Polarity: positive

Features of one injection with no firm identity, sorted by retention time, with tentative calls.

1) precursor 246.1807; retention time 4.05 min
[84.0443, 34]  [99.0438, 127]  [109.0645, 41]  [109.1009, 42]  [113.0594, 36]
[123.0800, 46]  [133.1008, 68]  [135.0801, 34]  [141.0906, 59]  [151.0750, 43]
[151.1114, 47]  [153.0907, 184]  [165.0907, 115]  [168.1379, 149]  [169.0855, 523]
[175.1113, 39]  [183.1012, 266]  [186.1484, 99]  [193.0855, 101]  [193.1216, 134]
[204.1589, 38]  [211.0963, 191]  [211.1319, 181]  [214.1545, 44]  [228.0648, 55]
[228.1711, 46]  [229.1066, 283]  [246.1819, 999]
Best ion formula, uncertain: C11H24N3O3+. This scan alone may not settle the call.

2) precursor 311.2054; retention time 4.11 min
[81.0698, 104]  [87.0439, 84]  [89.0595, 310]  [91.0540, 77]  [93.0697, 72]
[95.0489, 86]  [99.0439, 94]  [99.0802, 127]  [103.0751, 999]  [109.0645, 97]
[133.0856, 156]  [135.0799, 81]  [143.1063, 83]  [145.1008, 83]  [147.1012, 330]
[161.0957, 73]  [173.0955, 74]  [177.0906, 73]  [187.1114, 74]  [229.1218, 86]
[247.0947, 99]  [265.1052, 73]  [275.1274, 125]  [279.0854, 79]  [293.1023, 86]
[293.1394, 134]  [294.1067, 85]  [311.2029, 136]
Likely formula C14H30O7 ([M+H]+, ion C14H31O7+). Estimated probability 0.76.
Peak formulas, by exact mass: 311.2029 precursor; 161.0957 C11H13O+; 147.1012 C7H15O3+; 143.1063 C8H15O2+; 135.0799 C9H11O+; 109.0645 C7H9O+; 103.0751 C5H11O2+; 99.0802 C6H11O+; 99.0439 C5H7O2+; 95.0489 C6H7O+; 93.0697 C7H9+; 91.0540 C7H7+; 89.0595 C4H9O2+; 87.0439 C4H7O2+; 81.0698 C6H9+
Chance of each structure for C14H30O7 [M+H]+: COCCOCCOCCOCCOCCOCCOC: 0.36; not listed: 0.64

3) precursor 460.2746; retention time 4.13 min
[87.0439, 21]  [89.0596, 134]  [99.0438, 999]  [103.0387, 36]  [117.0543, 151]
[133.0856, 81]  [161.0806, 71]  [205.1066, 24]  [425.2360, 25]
Likely formula C19H38O11 ([M+NH4]+, ion C19H42NO11+). Estimated probability 0.89.
Peak formulas, by exact mass: 161.0806 C7H13O4+; 117.0543 C5H9O3+; 99.0438 C5H7O2+; 89.0596 C4H9O2+
Chance of each structure for C19H38O11 [M+NH4]+: O=C(O)CCOCCOCCOCCOCCOCCOCCOCCOCCO: 0.30; O=C(CCOCCOCCOCCOCCOCCOCCOCCO)OCCO (in silico): 0.08; not listed: 0.62

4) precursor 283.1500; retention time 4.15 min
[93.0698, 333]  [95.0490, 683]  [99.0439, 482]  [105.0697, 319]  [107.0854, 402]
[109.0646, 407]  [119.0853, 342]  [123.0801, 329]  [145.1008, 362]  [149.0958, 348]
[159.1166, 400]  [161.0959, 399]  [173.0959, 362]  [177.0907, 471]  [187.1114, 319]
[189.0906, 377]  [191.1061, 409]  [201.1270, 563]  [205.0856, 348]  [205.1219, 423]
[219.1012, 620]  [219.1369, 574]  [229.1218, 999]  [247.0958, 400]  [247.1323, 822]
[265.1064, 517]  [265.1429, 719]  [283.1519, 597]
By mass alone: 119.0853 C9H11+, 107.0854 C8H11+, 105.0697 C8H9+, 99.0439 C5H7O2+, 93.0698 C7H9+. Formula: undetermined. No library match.

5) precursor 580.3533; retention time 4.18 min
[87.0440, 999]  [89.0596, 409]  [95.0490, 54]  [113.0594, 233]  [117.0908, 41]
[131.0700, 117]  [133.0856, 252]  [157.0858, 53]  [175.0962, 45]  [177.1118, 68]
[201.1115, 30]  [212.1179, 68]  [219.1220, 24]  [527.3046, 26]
Best ion formula, uncertain: C24H54NO14+. Class: Organooxygen compounds. Estimated probability 0.66.
Peak formulas, by exact mass: 177.1118 C8H17O4+; 175.0962 C8H15O4+; 157.0858 C8H13O3+; 131.0700 C6H11O3+; 117.0908 C6H13O2+; 113.0594 C6H9O2+; 95.0490 C6H7O+; 89.0596 C4H9O2+; 87.0440 C4H7O2+
Chance of each structure for C24H50O14 [M+NH4]+: OCCOCCOCCOCCOCCOCCOCCOCCOCCOCCOCCOCCOO: 0.20; OCCOCCOCCOCCOCCOCCOOCCOCCOCCOCCOCCOCCO: 0.04; not listed: 0.76

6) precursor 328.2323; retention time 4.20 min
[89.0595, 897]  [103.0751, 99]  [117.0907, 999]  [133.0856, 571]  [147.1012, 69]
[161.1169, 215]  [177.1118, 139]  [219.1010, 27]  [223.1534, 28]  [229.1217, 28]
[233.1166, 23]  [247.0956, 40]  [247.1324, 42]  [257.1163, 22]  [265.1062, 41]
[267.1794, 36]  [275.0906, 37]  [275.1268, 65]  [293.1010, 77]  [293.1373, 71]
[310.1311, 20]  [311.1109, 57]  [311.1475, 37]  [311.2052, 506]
Likely CCOCCOCCOCCOCCOCCOCCO (C14H30O7, [M+NH4]+). Estimated probability 0.71.
Peak formulas, by exact mass: 311.2052 C14H31O7+; 177.1118 C8H17O4+; 161.1169 C8H17O3+ (piece *CCOCCOCCOCC); 147.1012 C7H15O3+ (piece *COCCOCCOCC); 117.0907 C6H13O2+ (piece *CCOCCOCC); 103.0751 C5H11O2+ (piece *COCCOCC); 89.0595 C4H9O2+
Chance of each structure for C14H30O7 [M+NH4]+: CCOCCOCCOCCOCCOCCOCCO: 0.71; not listed: 0.29

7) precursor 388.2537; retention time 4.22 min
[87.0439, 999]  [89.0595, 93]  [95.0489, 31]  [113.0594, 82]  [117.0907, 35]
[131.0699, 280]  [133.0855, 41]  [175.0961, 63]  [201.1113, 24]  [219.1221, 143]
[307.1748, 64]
Tentatively Octaethylene glycol, OCCOCCOCCOCCOCCOCCOCCOCCO (C16H34O9, [M+NH4]+). Class: Organooxygen compounds. Estimated probability 0.66.
Peak formulas, by exact mass: 307.1748 C14H27O7+; 175.0961 C8H15O4+; 131.0699 C6H11O3+; 113.0594 C6H9O2+; 89.0595 C4H9O2+; 87.0439 C4H7O2+
Chance of each structure for C16H34O9 [M+NH4]+: Octaethylene glycol, OCCOCCOCCOCCOCCOCCOCCOCCO: 0.66; not listed: 0.34

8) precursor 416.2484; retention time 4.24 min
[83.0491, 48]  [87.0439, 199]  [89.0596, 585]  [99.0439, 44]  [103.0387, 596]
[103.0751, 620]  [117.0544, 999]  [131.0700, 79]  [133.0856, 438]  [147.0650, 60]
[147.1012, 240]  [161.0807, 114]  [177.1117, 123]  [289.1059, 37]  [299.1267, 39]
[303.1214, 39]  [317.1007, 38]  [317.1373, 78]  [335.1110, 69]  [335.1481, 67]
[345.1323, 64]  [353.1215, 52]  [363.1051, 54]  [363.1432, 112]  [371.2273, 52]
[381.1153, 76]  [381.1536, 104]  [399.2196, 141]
Tentatively COC(=O)COCCOCCOCCOCCOCCOCCOCCO or a related isomer (C17H34O10, [M+NH4]+). Estimated probability 0.51.
Peak formulas, by exact mass: 371.2273 C16H35O9+; 177.1117 C8H17O4+; 161.0807 C7H13O4+; 147.1012 C7H15O3+; 147.0650 C6H11O4+; 131.0700 C6H11O3+; 117.0544 C5H9O3+; 103.0751 C5H11O2+; 103.0387 C4H7O3+; 99.0439 C5H7O2+; 89.0596 C4H9O2+; 87.0439 C4H7O2+; 83.0491 C5H7O+
Chance of each structure for C17H34O10 [M+NH4]+: COC(=O)COCCOCCOCCOCCOCCOCCOCCO: 0.34; not listed: 0.66

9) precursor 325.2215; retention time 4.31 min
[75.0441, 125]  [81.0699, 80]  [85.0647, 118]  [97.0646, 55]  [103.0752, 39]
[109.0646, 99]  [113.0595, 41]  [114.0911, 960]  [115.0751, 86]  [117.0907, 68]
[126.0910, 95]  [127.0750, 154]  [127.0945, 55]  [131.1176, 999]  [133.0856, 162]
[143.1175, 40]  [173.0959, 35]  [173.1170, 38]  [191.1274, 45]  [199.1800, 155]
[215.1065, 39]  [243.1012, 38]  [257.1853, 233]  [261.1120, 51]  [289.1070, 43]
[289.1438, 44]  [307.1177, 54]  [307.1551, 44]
Best ion formula, uncertain: C15H33O7+. This scan alone may not settle the call. Some main peaks are unassigned, so the spectrum may be mixed.

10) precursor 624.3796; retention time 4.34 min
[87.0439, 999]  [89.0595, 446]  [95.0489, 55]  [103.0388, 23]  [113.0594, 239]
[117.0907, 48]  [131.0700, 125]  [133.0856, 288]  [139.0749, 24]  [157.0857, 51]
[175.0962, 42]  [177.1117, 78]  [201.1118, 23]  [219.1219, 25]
By mass alone: 157.0857 C8H13O3+, 131.0700 C6H11O3+, 113.0594 C6H9O2+, 95.0489 C6H7O+, 89.0595 C4H9O2+, 87.0439 C4H7O2+. Often a marker: 89.0595 (polyethylene glycol unit); isomers are possible. Formula: undetermined. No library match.

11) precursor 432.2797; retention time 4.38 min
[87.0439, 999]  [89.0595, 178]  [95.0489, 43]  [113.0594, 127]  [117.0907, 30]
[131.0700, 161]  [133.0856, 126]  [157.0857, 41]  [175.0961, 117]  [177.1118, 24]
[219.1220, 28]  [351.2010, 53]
Likely Nonaethylene glycol, OCCOCCOCCOCCOCCOCCOCCOCCOCCO (C18H38O10, [M+NH4]+). Estimated probability 0.79.
Peak formulas, by exact mass: 351.2010 C16H31O8+; 175.0961 C8H15O4+; 157.0857 C8H13O3+; 131.0700 C6H11O3+; 113.0594 C6H9O2+; 95.0489 C6H7O+; 89.0595 C4H9O2+ (piece *CCOCCO); 87.0439 C4H7O2+
Chance of each structure for C18H38O10 [M+NH4]+: Nonaethylene glycol, OCCOCCOCCOCCOCCOCCOCCOCCOCCO: 0.79; not listed: 0.21

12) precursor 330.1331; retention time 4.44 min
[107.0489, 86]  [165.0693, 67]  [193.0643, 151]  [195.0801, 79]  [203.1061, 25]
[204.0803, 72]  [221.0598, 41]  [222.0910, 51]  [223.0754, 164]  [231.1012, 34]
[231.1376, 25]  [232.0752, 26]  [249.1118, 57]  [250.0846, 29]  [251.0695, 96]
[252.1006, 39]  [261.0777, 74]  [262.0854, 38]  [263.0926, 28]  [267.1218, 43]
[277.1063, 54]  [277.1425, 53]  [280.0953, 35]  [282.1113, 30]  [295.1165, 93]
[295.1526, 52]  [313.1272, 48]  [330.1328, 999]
Likely formula C18H19NO5 ([M+H]+, ion C18H20NO5+). Estimated probability 0.79.
Peak formulas, by exact mass: 330.1328 precursor; 282.1113 C17H16NO3+; 280.0953 C17H14NO3+; 277.1063 C15H17O5+; 263.0926 C17H13NO2+•; 262.0854 C17H12NO2+; 261.0777 C17H11NO2+•; 252.1006 C16H14NO2+; 251.0695 C16H11O3+; 249.1118 C14H17O4+; 232.0752 C16H10NO+; 231.1376 C15H19O2+; 231.1012 C14H15O3+; 223.0754 C15H11O2+; 222.0910 C15H12NO+; 221.0598 C15H9O2+; 204.0803 C15H10N+; 203.1061 C13H15O2+; 195.0801 C14H11O+; 193.0643 C14H9O+; 165.0693 C13H9+; 107.0489 C7H7O+
Chance of each structure for C18H19NO5 [M+H]+: COC1C=CC23c4cc5c(cc4C(=O)CC2(O)CNC3C1)OCO5: 0.14; not listed: 0.86

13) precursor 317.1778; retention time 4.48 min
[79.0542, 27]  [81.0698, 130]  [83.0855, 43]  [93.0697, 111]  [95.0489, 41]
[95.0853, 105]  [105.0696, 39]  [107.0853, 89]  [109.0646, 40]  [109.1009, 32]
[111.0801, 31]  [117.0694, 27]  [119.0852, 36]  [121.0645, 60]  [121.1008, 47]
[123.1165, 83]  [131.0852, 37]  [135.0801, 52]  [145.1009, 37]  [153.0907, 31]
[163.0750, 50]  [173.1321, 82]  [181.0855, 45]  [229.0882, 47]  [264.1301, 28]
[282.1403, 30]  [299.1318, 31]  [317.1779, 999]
Ranked ion formulas (unconfirmed): C16H29O4S+ (score 0.52, explains 100%). The first would be C16H28O4S as [M+H]+. If C16H29O4S+: fragments: 229.0882 C11H17O3S+, 181.0855 C10H13O3+, 173.1321 C13H17+, 163.0750 C10H11O2+, 153.0907 C9H13O2+, 135.0801 C9H11O+, 131.0852 C10H11+, 123.1165 C9H15+, 121.0645 C8H9O+, 119.0852 C9H11+, 117.0694 C9H9+, 111.0801 C7H11O+, 109.1009 C8H13+, 109.0646 C7H9O+, 107.0853 C8H11+, 105.0696 C8H9+, 95.0853 C7H11+, 95.0489 C6H7O+, 93.0697 C7H9+, 83.0855 C6H11+, 81.0698 C6H9+, 79.0542 C6H7+. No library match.

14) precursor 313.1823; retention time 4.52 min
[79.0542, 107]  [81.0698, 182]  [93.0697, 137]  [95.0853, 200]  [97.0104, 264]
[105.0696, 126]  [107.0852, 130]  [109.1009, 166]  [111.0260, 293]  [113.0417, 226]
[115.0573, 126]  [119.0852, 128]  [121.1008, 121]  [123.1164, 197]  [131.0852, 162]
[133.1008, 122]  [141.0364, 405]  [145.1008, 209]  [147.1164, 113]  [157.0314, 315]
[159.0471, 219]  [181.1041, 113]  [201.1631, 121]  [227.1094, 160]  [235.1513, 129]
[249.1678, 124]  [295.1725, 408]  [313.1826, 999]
Best ion formula, uncertain: C17H29O3S+. Estimated probability 0.85.
Peak formulas, by exact mass: 313.1826 precursor; 295.1725 C17H27O2S+; 235.1513 C15H23S+; 227.1094 C12H19O2S+; 201.1631 C15H21+; 181.1041 C11H17S+; 159.0471 C7H11O2S+; 157.0314 C7H9O2S+; 141.0364 C7H9OS+; 131.0852 C10H11+; 123.1164 C9H15+; 119.0852 C9H11+; 115.0573 C6H11S+; 113.0417 C6H9S+; 111.0260 C6H7S+; 109.1009 C8H13+; 107.0852 C8H11+; 105.0696 C8H9+; 97.0104 C5H5S+; 95.0853 C7H11+; 93.0697 C7H9+; 81.0698 C6H9+; 79.0542 C6H7+

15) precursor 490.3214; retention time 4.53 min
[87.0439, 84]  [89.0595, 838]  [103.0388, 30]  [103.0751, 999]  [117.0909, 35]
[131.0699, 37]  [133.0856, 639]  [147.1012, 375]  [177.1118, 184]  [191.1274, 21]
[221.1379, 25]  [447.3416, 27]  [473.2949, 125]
Likely COCCOCCOCCOCCOCCOCCOCCOCCOCCOCCO (C21H44O11, [M+NH4]+). Class: Organooxygen compounds. Estimated probability 0.75.
Peak formulas, by exact mass: 473.2949 C21H45O11+; 177.1118 C8H17O4+; 147.1012 C7H15O3+ (piece *CCOCCOCCOC); 103.0751 C5H11O2+ (piece *CCOCCOC); 89.0595 C4H9O2+; 87.0439 C4H7O2+
Chance of each structure for C21H44O11 [M+NH4]+: COCCOCCOCCOCCOCCOCCOCCOCCOCCOCCO: 0.75; not listed: 0.25

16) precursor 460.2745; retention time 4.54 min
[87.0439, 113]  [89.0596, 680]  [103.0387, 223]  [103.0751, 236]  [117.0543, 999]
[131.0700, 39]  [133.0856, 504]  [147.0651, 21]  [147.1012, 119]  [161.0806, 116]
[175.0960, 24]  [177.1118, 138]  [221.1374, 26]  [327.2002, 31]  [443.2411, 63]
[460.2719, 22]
Likely COC(=O)COCCOCCOCCOCCOCCOCCOCCOCCO (C19H38O11, [M+NH4]+). Class: Carboxylic acids and derivatives. Estimated probability 0.72.
Peak formulas, by exact mass: 460.2719 precursor; 177.1118 C8H17O4+ (piece *CCOCCOCCOCCO); 161.0806 C7H13O4+; 147.1012 C7H15O3+; 117.0543 C5H9O3+; 103.0751 C5H11O2+; 103.0387 C4H7O3+; 89.0596 C4H9O2+ (piece *CCOCCO); 87.0439 C4H7O2+
Chance of each structure for C19H38O11 [M+NH4]+: COC(=O)COCCOCCOCCOCCOCCOCCOCCOCCO: 0.72; O=C(O)CCOCCOCCOCCOCCOCCOCCOCCOCCO: 0.05; not listed: 0.23

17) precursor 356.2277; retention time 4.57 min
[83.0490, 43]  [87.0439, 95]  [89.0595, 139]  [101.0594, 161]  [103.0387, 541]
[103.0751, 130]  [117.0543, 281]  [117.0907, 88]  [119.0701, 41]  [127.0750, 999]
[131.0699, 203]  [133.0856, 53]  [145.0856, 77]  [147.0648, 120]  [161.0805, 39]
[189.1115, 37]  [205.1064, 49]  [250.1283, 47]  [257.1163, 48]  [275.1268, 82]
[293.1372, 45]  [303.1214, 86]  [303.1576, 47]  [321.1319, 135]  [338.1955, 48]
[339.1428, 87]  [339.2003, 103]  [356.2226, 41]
Likely formula C15H30O8 ([M+NH4]+, ion C15H34NO8+). Estimated probability 0.79.
Peak formulas, by exact mass: 339.2003 C15H31O8+; 147.0648 C6H11O4+; 131.0699 C6H11O3+; 127.0750 C7H11O2+; 119.0701 C5H11O3+; 117.0907 C6H13O2+; 117.0543 C5H9O3+; 103.0751 C5H11O2+; 103.0387 C4H7O3+; 101.0594 C5H9O2+; 89.0595 C4H9O2+; 87.0439 C4H7O2+; 83.0490 C5H7O+

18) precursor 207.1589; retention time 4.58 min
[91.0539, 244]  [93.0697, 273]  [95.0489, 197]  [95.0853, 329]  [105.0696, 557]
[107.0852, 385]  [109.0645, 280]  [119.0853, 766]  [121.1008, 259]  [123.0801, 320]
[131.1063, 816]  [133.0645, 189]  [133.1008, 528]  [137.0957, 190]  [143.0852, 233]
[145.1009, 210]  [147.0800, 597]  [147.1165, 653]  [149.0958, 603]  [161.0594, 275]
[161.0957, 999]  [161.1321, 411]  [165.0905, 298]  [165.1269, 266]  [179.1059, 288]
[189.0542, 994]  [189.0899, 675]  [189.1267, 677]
Likely formula C10H22O4 ([M+H]+, ion C10H23O4+).

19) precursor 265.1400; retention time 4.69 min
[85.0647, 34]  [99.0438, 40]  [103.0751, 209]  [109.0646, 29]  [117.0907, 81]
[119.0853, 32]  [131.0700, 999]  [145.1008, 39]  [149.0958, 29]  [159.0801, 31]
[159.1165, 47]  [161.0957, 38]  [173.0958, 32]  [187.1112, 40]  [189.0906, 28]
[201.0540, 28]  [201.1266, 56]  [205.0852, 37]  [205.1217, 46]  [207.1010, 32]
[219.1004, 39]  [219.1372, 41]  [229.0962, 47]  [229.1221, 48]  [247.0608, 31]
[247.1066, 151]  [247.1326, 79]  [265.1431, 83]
By mass alone: 131.0700 C6H11O3+, 117.0907 C6H13O2+, 103.0751 C5H11O2+. Formula: undetermined. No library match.
